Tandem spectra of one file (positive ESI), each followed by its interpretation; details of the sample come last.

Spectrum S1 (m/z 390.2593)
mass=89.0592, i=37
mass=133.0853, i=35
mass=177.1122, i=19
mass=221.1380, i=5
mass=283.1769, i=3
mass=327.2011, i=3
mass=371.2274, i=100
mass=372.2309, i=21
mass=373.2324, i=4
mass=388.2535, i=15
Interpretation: Fragments with one fitting formula: 133.0853 C6H13O3+, 89.0592 C4H9O2+. Often a marker: 133.0853 (polyethylene glycol unit), 89.0592 (polyethylene glycol unit); isomers are possible. RT = 167 s

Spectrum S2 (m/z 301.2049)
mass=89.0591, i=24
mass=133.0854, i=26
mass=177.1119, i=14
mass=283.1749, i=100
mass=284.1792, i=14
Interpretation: Fragments with one fitting formula: 89.0591 C4H9O2+. Often a marker: 89.0591 (polyethylene glycol unit); isomers are possible. RT = 152 s

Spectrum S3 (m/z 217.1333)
mass=84.0797, i=2, ion=C5H10N+
mass=86.0961, i=5, ion=C5H12N+
mass=91.0577, i=2
mass=97.0756, i=22, ion=C5H9N2+
mass=98.0954, i=3, ion=C6H12N+
mass=121.0638, i=35, ion=C8H9O+ (loss of C5H8N2)
mass=122.0669, i=3
mass=126.0898, i=2
mass=128.1052, i=3
mass=144.0784, i=3
mass=149.0839, i=2
mass=151.0634, i=2
mass=151.1220, i=3, ion=C9H15N2+ (loss of C4H2O)
mass=159.0930, i=2
mass=176.1134, i=2
mass=180.1019, i=2
mass=191.0579, i=3
mass=217.1333, i=100, ion=precursor
Interpretation: Ion C13H17N2O+, likely [M+H]+ of C13H16N2O; structure open. Estimated probability 0.79. RT = 155 s

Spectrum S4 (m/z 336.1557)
mass=86.0593, i=15, ion=C4H8NO+
mass=114.0534, i=6
mass=120.0788, i=11
mass=121.0829, i=3
mass=125.0703, i=8, ion=C6H9N2O+
mass=132.0668, i=3
mass=143.0809, i=33, ion=C6H11N2O2+
mass=144.0858, i=3
mass=153.0670, i=11
mass=166.0870, i=17
mass=171.0770, i=32
mass=172.0776, i=4
mass=177.1018, i=6, ion=C10H13N2O+
mass=223.1075, i=26, ion=C11H15N2O3+
mass=279.1333, i=17, ion=C14H19N2O4+ (loss of C2H3NO)
mass=318.1436, i=7, ion=C16H20N3O4+ (loss of H2O)
mass=319.1435, i=3
mass=336.1552, i=100, ion=precursor
Interpretation: Ion C16H22N3O5+, likely [M+H]+ of C16H21N3O5; structure open. This scan alone may not settle the call. Estimated probability 0.75. RT = 157 s

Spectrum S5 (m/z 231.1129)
mass=83.0599, i=12, ion=C4H7N2+
mass=84.0584, i=1
mass=87.0431, i=4, ion=C4H7O2+
mass=98.0600, i=3, ion=C5H8NO+
mass=103.0540, i=3, ion=C8H7+
mass=107.0485, i=4, ion=C7H7O+
mass=108.0525, i=1
mass=121.0644, i=1, ion=C8H9O+
mass=128.0714, i=1
mass=131.0494, i=5, ion=C9H7O+
mass=140.0523, i=1
mass=144.0992, i=1
mass=149.0591, i=1, ion=C9H9O2+ (loss of C4H6N2)
mass=151.1263, i=1
mass=154.0966, i=1
mass=214.1058, i=1
mass=229.1561, i=1
mass=231.1130, i=100, ion=precursor
Interpretation: Ion C13H15N2O2+, likely [M+H]+ of C13H14N2O2; structure open. Estimated probability 0.74. RT = 163 s.
Structure candidates for C13H14N2O2 [M+H]+, most likely first: 2-(4-methylimidazol-1-yl)-3-phenylpropanoic acid, Cc1cn(C(Cc2ccccc2)C(=O)O)cn1: 0.41 | 2-(5-methylimidazol-1-yl)-3-phenylpropanoic acid, Cc1cncn1C(Cc1ccccc1)C(=O)O: 0.11 | 2-(2-methylimidazol-1-yl)-3-phenylpropanoic acid, Cc1nccn1C(Cc1ccccc1)C(=O)O: 0.07 | none of these: 0.41

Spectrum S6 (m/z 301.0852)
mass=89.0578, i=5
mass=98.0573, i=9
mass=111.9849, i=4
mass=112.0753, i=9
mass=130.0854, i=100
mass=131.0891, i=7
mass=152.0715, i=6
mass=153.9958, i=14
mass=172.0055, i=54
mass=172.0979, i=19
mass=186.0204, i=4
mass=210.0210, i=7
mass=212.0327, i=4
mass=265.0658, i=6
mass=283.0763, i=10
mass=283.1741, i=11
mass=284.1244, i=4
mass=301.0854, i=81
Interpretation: Fragments with one fitting formula: 112.0753 C6H10NO+. Formula candidates: C12H17N2O5S+ (score 0.48, explains 49%). RT = 157 s

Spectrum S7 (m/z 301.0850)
mass=86.0978, i=5
mass=98.0611, i=8
mass=112.0751, i=9, ion=C6H10NO+
mass=130.0852, i=100, ion=C6H12NO2+
mass=131.0889, i=8
mass=133.0839, i=5
mass=137.0731, i=6, ion=C4H13N2OS+
mass=144.1031, i=7
mass=153.9952, i=17, ion=C6H4NO2S+
mass=172.0061, i=44, ion=C6H6NO3S+
mass=172.0964, i=34, ion=C8H14NO3+
mass=177.1145, i=6
mass=210.0231, i=11
mass=243.1189, i=5
mass=283.0687, i=12
mass=283.1739, i=10
mass=299.1640, i=11
mass=301.0844, i=87, ion=precursor
Interpretation: Ion C12H17N2O5S+, likely [M+H]+ of C12H16N2O5S; structure open. Estimated probability 0.79. RT = 158 s

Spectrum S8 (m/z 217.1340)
mass=86.0985, i=2
mass=97.0752, i=14, ion=C5H9N2+
mass=99.0951, i=2
mass=100.0725, i=3
mass=121.0644, i=33, ion=C8H9O+ (loss of C5H8N2)
mass=122.0677, i=4
mass=144.0806, i=13, ion=C10H10N+ (loss of C3H7NO)
mass=170.1514, i=3
mass=173.1248, i=3
mass=175.9742, i=2
mass=176.0390, i=2
mass=193.1240, i=2
mass=198.1023, i=4
mass=199.0852, i=4
mass=199.1326, i=3
mass=209.0711, i=4
mass=209.1163, i=2
mass=217.1334, i=100, ion=precursor
Interpretation: Tentative composition C13H17N2O+. Estimated probability 0.53. RT = 154 s

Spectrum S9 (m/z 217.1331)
mass=82.0637, i=2
mass=86.0959, i=2, ion=C5H12N+
mass=96.0594, i=1
mass=97.0758, i=14, ion=C5H9N2+
mass=121.0645, i=28, ion=C8H9O+ (loss of C5H8N2)
mass=122.0654, i=3
mass=123.0896, i=2
mass=124.0764, i=3
mass=125.0584, i=4
mass=130.0835, i=4
mass=142.0901, i=2
mass=152.1087, i=3
mass=170.1157, i=1
mass=174.1373, i=2
mass=176.9814, i=2
mass=180.1022, i=6
mass=198.1121, i=3
mass=217.1334, i=100, ion=precursor
Interpretation: Ion C13H17N2O+, likely [M+H]+ of C13H16N2O; structure open. Estimated probability 0.75. RT = 156 s

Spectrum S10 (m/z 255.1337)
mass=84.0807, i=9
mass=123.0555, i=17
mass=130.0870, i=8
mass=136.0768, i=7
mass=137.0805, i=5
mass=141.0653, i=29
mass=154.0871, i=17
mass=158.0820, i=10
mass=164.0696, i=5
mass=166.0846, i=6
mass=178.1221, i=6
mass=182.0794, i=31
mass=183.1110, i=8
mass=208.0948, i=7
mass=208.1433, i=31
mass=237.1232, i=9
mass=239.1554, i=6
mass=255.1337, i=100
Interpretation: Tentative composition C12H19N2O4+. This scan alone may not settle the call. RT = 154 s

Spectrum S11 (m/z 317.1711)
mass=98.0590, i=9, ion=C5H8NO+
mass=121.0663, i=7
mass=128.0703, i=7, ion=C6H10NO2+
mass=130.0875, i=17
mass=138.0884, i=12
mass=140.0715, i=9
mass=154.0860, i=18, ion=C8H12NO2+
mass=164.0688, i=11
mass=180.1017, i=10, ion=C10H14NO2+
mass=182.0807, i=100, ion=C9H12NO3+
mass=182.1177, i=9, ion=C10H16NO2+
mass=183.0796, i=8, ion=C13H11O+
mass=200.0915, i=14, ion=C9H14NO4+
mass=203.1108, i=7
mass=244.1191, i=8
mass=299.1618, i=63
mass=315.1579, i=14
mass=317.1692, i=100, ion=precursor
Interpretation: Tentative composition C14H25N2O6+. This spectrum alone may not be enough to confirm it. Estimated probability 0.66. RT = 161 s

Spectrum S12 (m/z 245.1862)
mass=84.0812, i=8, ion=C5H10N+
mass=86.0959, i=83, ion=C5H12N+
mass=88.0383, i=8, ion=C3H6NO2+
mass=99.0802, i=6, ion=C6H11O+
mass=106.0870, i=5
mass=109.0754, i=5, ion=C6H9N2+
mass=126.0919, i=7, ion=C7H12NO+
mass=129.1004, i=18
mass=130.0880, i=16
mass=132.1049, i=7
mass=144.1024, i=6, ion=C7H14NO2+
mass=147.1133, i=12, ion=C6H15N2O2+ (loss of C6H10O)
mass=182.1456, i=7
mass=227.1810, i=7
mass=229.0965, i=7
mass=229.1354, i=8
mass=243.1802, i=5
mass=245.1852, i=100, ion=precursor
Interpretation: Ion C12H25N2O3+, likely [M+H]+ of C12H24N2O3; structure open. Estimated probability 0.78. RT = 157 s

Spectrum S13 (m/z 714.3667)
mass=130.0474, i=6
mass=147.0776, i=18, ion=C8H9N3+•
mass=185.0952, i=7, ion=C13H13O+
mass=199.1092, i=26, ion=C12H13N3+•
mass=227.1033, i=53, ion=C11H11N6+
mass=228.1053, i=10
mass=229.1155, i=9, ion=C8H15N5O3+•
mass=260.1614, i=20, ion=C12H18N7+
mass=340.1864, i=19
mass=341.1907, i=5
mass=342.1317, i=25, ion=C19H20NO5+
mass=346.1964, i=12
mass=455.2106, i=18
mass=456.2231, i=11, ion=C22H34NO9+
mass=486.2532, i=42
mass=487.2592, i=16
mass=568.2949, i=11, ion=C26H42N5O9+
mass=714.3680, i=100, ion=precursor
Interpretation: Ion C31H52N7O12+, likely [M+H]+ of C31H51N7O12; structure open. This scan alone may not settle the call. Estimated probability 0.89. RT = 166 s

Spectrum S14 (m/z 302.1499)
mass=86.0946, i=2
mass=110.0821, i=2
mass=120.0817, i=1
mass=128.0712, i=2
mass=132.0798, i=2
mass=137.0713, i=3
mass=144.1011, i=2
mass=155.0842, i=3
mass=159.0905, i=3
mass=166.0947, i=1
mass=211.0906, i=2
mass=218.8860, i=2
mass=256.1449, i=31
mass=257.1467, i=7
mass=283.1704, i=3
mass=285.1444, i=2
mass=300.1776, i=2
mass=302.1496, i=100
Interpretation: Ion C16H20N3O3+, likely [M+H]+ of C16H19N3O3; structure open. RT = 169 s

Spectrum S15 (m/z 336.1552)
mass=86.0590, i=11, ion=C4H8NO+
mass=114.0549, i=8, ion=C5H8NO2+
mass=120.0820, i=25
mass=143.0806, i=59, ion=C6H11N2O2+
mass=144.0860, i=6
mass=153.0614, i=5
mass=166.0851, i=35, ion=C9H12NO2+
mass=171.0779, i=39, ion=C10H9N3+•
mass=172.0767, i=5
mass=177.0990, i=7
mass=181.8746, i=7
mass=189.0894, i=4
mass=223.1082, i=32
mass=279.1335, i=20, ion=C14H19N2O4+ (loss of C2H3NO)
mass=318.1425, i=11, ion=C16H20N3O4+ (loss of H2O)
mass=319.1570, i=5
mass=334.1723, i=7
mass=336.1557, i=100, ion=precursor
Interpretation: Ion C16H22N3O5+, likely [M+H]+ of C16H21N3O5; structure open. Estimated probability 0.81. RT = 156 s

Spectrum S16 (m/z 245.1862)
mass=84.0793, i=8
mass=86.0960, i=100, ion=C5H12N+
mass=101.1078, i=6, ion=C5H13N2+
mass=126.0531, i=5
mass=129.1014, i=23, ion=C6H13N2O+
mass=130.0846, i=10
mass=137.1085, i=8
mass=144.0640, i=7
mass=144.1000, i=6
mass=166.1238, i=6
mass=167.1145, i=6
mass=182.1543, i=6
mass=197.1236, i=5
mass=199.1803, i=6, ion=C11H23N2O+ (loss of CH2O2)
mass=200.1674, i=6
mass=228.1223, i=6
mass=235.1007, i=5
mass=245.1861, i=76, ion=precursor
Interpretation: Ion C12H25N2O3+, likely [M+H]+ of C12H24N2O3; structure open. Estimated probability 0.90. RT = 157 s.
Structure candidates for C12H24N2O3 [M+H]+, most likely first: Leucylleucine, CC(C)CC(N)C(=O)NC(CC(C)C)C(=O)O: 0.22 | H-Leu-Ile-OH, CCC(C)C(NC(=O)C(N)CC(C)C)C(=O)O: 0.05 | none of these: 0.73

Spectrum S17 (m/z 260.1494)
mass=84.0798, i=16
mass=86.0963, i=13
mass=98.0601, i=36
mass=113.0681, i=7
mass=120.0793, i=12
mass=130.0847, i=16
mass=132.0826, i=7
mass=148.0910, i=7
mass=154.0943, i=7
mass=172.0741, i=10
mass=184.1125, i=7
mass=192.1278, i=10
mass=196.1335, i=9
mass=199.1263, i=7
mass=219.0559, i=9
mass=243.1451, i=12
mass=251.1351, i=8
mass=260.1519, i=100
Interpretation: Precursor loses CH2O2 + H2O to 196.1335. Fragments with one fitting formula: 98.0601 C5H8NO+, 86.0963 C5H12N+, 84.0798 C5H10N+. Often a marker: 86.0963 (leucine or isoleucine immonium), 84.0798 (lysine or pipecolate immonium); isomers are possible. RT = 165 s

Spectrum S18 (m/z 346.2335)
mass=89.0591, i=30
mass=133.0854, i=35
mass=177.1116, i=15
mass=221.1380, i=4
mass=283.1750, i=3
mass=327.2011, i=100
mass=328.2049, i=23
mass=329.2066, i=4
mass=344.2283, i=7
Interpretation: Fragments with one fitting formula: 133.0854 C6H13O3+, 89.0591 C4H9O2+. Often a marker: 133.0854 (polyethylene glycol unit), 89.0591 (polyethylene glycol unit); isomers are possible. RT = 159 s

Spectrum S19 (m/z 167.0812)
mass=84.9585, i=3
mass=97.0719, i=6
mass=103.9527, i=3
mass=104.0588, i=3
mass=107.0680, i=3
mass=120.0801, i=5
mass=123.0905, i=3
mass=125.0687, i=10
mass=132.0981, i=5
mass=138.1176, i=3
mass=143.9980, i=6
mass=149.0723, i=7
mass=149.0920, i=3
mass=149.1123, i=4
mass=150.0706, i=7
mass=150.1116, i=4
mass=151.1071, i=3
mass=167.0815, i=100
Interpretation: Ion formula C8H11N2O2+; adduct and structure open. This scan alone may not settle the call. RT = 164 s

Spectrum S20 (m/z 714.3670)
mass=147.0775, i=14
mass=199.1076, i=25, ion=C9H15N2O3+
mass=201.1256, i=6, ion=C12H15N3+•
mass=213.0873, i=7
mass=227.1020, i=47, ion=C10H15N2O4+
mass=228.1037, i=10
mass=229.1181, i=6
mass=230.1203, i=5
mass=260.1581, i=31
mass=340.1895, i=25, ion=C21H26NO3+
mass=342.1297, i=15
mass=455.2127, i=20, ion=C20H31N4O8+
mass=456.2154, i=6
mass=486.2552, i=32, ion=C21H36N5O8+
mass=487.2622, i=7
mass=568.3083, i=10, ion=C25H42N7O8+
mass=569.2969, i=6, ion=C30H41N4O7+
mass=714.3657, i=100, ion=precursor
Interpretation: Ion C31H52N7O12+, likely [M+H]+ of C31H51N7O12; structure open. Estimated probability 0.87. RT = 165 s

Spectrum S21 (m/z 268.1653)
mass=110.0809, i=1
mass=137.0719, i=4
mass=155.0834, i=2
mass=166.0959, i=2
mass=222.1597, i=36, ion=C12H20N3O+ (loss of CH2O2)
mass=223.1615, i=5
mass=268.1656, i=100, ion=precursor
Interpretation: Tentative composition C13H22N3O3+. This ion alone may not settle the call. Estimated probability 0.71. RT = 164 s

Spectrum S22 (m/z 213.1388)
mass=105.0694, i=63, ion=C8H9+
mass=106.0721, i=5
mass=213.1387, i=100, ion=precursor
Interpretation: Tentative composition C14H17N2+. This spectrum alone may not be enough to confirm it. Estimated probability 0.84. RT = 169 s.
Structure candidates for C14H17N2 [M]+, most likely first: 4-methyl-1-[(3-methylphenyl)methyl]pyridin-1-ium-2-amine, Cc1cccc(C[n+]2ccc(C)cc2N)c1: 0.11 | 3-methyl-1-[(3-methylphenyl)methyl]pyridin-1-ium-2-amine, Cc1cccc(C[n+]2cccc(C)c2N)c1: 0.10 | 5-methyl-1-[(3-methylphenyl)methyl]pyridin-1-ium-2-amine, Cc1cccc(C[n+]2cc(C)ccc2N)c1: 0.06 | none of these: 0.73

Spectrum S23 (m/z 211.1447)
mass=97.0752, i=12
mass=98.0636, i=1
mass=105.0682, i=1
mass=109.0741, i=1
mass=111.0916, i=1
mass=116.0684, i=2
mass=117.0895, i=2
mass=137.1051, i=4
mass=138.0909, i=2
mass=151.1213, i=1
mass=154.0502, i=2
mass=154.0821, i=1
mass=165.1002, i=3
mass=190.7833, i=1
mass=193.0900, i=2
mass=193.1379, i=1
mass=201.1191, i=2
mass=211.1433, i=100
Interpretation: Tentative composition C11H19N2O2+. This scan alone may not settle the call. RT = 158 s

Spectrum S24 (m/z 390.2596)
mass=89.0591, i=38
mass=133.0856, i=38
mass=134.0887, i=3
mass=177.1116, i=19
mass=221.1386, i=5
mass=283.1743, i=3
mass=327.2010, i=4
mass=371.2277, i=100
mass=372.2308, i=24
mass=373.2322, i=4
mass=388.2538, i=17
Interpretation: Fragments with one fitting formula: 133.0856 C6H13O3+, 89.0591 C4H9O2+. Often a marker: 133.0856 (polyethylene glycol unit), 89.0591 (polyethylene glycol unit); isomers are possible. RT = 165 s

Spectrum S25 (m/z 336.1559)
mass=86.0594, i=8, ion=C4H8NO+
mass=114.0540, i=5, ion=C5H8NO2+
mass=120.0806, i=14, ion=C8H10N+
mass=125.0680, i=7
mass=143.0815, i=38, ion=C6H11N2O2+
mass=144.0824, i=4
mass=153.0632, i=10
mass=166.0854, i=16, ion=C9H12NO2+
mass=171.0762, i=30, ion=C7H11N2O3+
mass=172.0829, i=5
mass=177.1058, i=7
mass=203.1110, i=3
mass=223.1084, i=27
mass=224.1106, i=4
mass=279.1322, i=16, ion=C14H19N2O4+ (loss of C2H3NO)
mass=318.1389, i=7
mass=334.2041, i=3
mass=336.1549, i=100, ion=precursor
Interpretation: Ion C16H22N3O5+, likely [M+H]+ of C16H21N3O5; structure open. This scan alone may not settle the call. Estimated probability 0.75. RT = 158 s

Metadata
Sample origin: Homo sapiens
Instrument: maXis
Study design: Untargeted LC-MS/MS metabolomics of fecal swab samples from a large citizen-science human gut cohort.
Run details: clinical group: unhealthy (not otherwise specified); extract: 90% ethanol, resuspended in 50% methanol; material: feces
Dataset: AmericanGut3K dataset
